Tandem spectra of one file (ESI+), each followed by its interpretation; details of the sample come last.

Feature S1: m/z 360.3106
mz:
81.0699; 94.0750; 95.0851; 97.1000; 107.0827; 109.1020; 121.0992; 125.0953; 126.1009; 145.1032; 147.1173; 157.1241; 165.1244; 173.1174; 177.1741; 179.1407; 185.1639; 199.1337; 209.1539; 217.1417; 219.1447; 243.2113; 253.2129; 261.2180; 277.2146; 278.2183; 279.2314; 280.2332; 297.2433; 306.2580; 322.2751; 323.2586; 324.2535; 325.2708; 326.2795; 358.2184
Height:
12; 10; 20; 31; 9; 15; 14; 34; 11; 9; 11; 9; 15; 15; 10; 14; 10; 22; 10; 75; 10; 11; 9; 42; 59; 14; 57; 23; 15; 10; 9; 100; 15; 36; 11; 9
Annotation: The ion is C20H42NO4+. A better scan would help confirm this. tR 474 s.

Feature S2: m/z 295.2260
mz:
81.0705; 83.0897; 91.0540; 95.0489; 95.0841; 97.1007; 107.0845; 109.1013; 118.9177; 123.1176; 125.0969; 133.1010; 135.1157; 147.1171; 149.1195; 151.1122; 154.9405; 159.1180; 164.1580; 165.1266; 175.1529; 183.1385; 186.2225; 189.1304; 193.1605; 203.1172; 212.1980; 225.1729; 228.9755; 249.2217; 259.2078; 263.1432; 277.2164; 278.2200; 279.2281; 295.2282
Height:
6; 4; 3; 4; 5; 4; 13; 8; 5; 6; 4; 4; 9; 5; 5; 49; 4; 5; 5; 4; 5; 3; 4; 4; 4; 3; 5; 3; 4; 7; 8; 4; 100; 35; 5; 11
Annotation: The ion is C18H31O3+. tR 475 s.

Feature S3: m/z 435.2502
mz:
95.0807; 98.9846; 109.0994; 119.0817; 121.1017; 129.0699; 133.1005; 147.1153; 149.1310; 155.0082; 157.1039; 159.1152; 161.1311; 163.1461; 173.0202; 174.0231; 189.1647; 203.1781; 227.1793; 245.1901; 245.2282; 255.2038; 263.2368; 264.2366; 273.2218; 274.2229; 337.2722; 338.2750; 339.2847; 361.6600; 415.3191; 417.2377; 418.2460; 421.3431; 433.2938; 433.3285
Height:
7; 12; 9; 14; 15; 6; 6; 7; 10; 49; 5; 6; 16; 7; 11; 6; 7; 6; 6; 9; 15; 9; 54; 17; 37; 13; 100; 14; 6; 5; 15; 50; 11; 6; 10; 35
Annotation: Tentatively the lipid LPA 18:2 (C21H39O7P, [M+H]+). A better scan would help confirm this. Confidence 0.69. tR 475 s.
Fragment ions: 417.2377: C21H38O6P+ loss of H2O; 337.2722: C21H37O3+ loss of H3PO4; 263.2368: C18H31O+; 227.1793: C17H23+; 203.1781: C15H23+; 173.0202: C3H10O6P+; 161.1311: C12H17+; 159.1152: C12H15+; 149.1310: C11H17+; 147.1153: C11H15+; 133.1005: C10H13+; 129.0699: C10H9+; 98.9846: H4O4P+

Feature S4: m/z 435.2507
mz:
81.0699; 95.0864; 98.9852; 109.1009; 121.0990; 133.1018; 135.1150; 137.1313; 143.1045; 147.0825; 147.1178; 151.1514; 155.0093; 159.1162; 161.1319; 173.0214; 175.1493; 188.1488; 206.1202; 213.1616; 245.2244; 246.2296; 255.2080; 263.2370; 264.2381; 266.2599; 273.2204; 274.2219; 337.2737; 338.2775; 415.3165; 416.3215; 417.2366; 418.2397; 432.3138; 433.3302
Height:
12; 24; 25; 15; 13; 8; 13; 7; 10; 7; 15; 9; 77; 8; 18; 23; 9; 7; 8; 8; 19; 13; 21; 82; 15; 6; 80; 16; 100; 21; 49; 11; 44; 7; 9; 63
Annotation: Ion formula probably C21H40O7P+. tR 476 s.

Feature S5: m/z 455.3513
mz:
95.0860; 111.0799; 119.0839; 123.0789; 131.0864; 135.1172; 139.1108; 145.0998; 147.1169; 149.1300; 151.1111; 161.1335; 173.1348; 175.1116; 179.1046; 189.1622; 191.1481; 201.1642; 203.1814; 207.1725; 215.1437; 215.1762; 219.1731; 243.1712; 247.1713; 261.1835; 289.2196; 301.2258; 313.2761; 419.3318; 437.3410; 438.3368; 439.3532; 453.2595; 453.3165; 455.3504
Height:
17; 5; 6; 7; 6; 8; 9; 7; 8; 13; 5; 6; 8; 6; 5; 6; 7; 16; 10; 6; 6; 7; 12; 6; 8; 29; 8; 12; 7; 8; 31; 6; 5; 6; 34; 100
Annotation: The ion is C30H47O3+. tR 476 s.

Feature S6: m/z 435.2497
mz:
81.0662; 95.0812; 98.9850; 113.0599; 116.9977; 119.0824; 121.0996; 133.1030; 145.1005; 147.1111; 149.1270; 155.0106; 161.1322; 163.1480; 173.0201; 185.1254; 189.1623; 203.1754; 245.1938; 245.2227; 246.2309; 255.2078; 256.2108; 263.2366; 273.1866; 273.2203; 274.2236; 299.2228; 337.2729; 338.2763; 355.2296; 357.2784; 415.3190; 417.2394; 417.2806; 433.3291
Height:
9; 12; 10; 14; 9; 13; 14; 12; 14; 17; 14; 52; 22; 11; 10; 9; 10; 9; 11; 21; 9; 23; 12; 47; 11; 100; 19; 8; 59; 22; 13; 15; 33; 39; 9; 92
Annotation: Tentatively the lipid LPA 18:2 (C21H39O7P, [M+H]+). A better scan would help confirm this. Confidence 0.69. tR 477 s.
Fragment ions: 417.2394: C21H38O6P+ loss of H2O; 337.2729: C21H37O3+ loss of H3PO4; 273.2203: C19H29O+; 263.2366: C18H31O+; 189.1623: C14H21+; 173.0201: C3H10O6P+; 163.1480: C12H19+; 161.1322: C12H17+; 155.0106: C3H8O5P+; 145.1005: C11H13+; 113.0599: C6H9O2+

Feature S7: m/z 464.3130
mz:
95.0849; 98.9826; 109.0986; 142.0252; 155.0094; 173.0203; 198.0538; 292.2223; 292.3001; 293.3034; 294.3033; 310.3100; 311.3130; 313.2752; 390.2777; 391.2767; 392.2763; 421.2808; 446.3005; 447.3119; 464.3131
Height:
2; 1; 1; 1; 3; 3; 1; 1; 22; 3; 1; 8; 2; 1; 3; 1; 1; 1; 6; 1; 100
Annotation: The ion is C23H47NO6P+. tR 478 s.

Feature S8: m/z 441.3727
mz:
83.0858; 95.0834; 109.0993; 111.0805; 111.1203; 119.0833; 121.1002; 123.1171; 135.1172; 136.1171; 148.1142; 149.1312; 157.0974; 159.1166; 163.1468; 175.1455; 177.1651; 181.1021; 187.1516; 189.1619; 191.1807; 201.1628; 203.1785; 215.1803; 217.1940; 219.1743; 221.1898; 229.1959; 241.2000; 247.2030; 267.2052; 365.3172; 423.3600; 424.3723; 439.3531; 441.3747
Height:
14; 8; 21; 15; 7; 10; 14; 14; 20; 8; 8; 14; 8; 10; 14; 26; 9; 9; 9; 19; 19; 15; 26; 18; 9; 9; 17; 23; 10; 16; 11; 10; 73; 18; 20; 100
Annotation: By mass alone: 163.1468 C12H19+, 159.1166 C12H15+, 149.1312 C11H17+, 121.1002 C9H13+, 111.0805 C7H11O+, 83.0858 C6H11+. tR 478 s.

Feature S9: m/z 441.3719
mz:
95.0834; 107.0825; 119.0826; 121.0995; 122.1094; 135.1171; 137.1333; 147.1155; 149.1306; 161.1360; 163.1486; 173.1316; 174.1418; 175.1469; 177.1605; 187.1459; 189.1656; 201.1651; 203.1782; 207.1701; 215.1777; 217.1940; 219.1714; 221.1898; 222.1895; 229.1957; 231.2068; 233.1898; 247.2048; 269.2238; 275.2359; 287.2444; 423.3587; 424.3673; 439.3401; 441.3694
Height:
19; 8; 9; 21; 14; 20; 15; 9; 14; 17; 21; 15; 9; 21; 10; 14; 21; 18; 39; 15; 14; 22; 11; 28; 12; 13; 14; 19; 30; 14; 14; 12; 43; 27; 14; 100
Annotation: The ion is C30H49O2+. A better scan would help confirm this. tR 479 s.

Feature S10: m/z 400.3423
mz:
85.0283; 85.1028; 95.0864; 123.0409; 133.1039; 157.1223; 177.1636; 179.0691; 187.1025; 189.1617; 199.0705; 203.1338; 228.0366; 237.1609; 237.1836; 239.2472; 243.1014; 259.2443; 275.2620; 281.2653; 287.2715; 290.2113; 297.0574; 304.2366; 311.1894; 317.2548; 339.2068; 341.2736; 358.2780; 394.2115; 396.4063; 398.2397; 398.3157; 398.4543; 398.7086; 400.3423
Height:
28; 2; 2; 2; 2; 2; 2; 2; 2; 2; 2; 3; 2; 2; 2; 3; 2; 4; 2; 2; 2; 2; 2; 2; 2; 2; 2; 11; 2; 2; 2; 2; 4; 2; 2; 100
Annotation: Ion formula probably C23H46NO4+. Class: Fatty Acyls. Confidence 0.86. tR 479 s.
Fragment ions: 400.3423: C23H46NO4+ (precursor); 287.2715: C21H35+; 177.1636: C13H21+; 157.1223: C9H17O2+; 85.0283: C4H5O2+

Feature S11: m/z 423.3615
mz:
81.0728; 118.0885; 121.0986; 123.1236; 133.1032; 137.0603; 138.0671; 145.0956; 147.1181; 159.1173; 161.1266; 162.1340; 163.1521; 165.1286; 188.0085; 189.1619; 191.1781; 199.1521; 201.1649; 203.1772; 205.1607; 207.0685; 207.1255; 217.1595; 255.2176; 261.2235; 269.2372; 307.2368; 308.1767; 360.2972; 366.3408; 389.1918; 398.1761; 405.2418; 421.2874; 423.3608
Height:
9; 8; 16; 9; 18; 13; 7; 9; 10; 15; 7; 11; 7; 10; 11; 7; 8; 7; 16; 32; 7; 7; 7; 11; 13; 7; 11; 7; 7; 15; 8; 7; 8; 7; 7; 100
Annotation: Ion formula probably C30H47O+. Another ion of the same compound would help confirm this. tR 480 s.

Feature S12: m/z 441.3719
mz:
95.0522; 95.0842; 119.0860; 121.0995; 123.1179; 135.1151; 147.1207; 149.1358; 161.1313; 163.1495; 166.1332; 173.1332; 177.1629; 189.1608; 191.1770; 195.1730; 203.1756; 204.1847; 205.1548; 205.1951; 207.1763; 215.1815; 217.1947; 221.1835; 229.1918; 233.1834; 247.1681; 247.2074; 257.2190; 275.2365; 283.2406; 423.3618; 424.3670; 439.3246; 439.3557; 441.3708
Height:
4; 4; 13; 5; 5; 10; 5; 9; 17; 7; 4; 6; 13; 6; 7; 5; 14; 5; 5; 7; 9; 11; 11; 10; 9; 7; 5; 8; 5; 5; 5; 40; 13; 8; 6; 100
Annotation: The ion is C30H49O2+. tR 480 s.

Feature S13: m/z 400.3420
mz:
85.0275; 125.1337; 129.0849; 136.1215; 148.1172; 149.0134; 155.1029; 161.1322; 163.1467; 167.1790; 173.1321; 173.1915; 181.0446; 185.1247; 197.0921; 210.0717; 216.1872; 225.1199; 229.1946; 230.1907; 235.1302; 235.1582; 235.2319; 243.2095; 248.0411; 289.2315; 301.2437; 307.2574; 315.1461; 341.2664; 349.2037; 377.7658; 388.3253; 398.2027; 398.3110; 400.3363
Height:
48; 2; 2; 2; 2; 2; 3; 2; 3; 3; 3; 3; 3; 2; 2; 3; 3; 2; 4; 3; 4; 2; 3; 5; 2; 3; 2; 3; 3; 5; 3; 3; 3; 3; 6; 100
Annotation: By mass alone: 173.1321 C13H17+, 167.1790 C12H23+, 85.0275 C4H5O2+. Formula candidates: C23H46NO4+ 0.30. tR 480 s.

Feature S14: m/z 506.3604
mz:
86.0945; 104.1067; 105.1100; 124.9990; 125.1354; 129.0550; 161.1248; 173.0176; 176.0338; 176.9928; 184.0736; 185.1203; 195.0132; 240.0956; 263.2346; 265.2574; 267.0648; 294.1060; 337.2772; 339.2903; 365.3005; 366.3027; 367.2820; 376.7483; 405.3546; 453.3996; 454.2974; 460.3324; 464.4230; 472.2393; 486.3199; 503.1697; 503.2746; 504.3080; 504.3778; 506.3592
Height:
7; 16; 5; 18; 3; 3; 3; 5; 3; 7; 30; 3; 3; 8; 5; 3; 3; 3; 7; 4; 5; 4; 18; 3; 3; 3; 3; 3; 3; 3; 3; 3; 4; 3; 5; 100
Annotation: The ion is C26H53NO6P+. tR 482 s.

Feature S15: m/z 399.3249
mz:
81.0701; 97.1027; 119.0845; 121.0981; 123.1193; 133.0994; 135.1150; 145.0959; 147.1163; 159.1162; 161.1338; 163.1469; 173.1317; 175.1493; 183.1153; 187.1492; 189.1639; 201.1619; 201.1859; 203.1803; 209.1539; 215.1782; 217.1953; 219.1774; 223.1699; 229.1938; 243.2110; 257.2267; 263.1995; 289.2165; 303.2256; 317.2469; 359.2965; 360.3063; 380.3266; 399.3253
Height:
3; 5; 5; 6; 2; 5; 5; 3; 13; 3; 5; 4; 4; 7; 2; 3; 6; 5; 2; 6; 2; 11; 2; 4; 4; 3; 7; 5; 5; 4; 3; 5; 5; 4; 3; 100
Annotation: Ion formula probably C27H43O2+. tR 483 s.

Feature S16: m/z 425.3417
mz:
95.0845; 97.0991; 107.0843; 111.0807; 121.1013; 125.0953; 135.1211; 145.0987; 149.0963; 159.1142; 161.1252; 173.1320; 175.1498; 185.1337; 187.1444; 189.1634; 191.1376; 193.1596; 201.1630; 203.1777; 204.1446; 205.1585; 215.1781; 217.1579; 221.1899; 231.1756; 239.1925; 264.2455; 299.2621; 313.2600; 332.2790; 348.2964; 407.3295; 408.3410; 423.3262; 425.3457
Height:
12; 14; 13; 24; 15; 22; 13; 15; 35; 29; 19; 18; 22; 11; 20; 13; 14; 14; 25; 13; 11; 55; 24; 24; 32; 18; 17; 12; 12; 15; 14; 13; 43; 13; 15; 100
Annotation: Mass differences fit H2O to 407.3295. By mass alone: 173.1320 C13H17+, 125.0953 C8H13O+. tR 485 s.

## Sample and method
Source: Mus musculus
MS platform: maXis
Health: autism spectrum disorder model
Data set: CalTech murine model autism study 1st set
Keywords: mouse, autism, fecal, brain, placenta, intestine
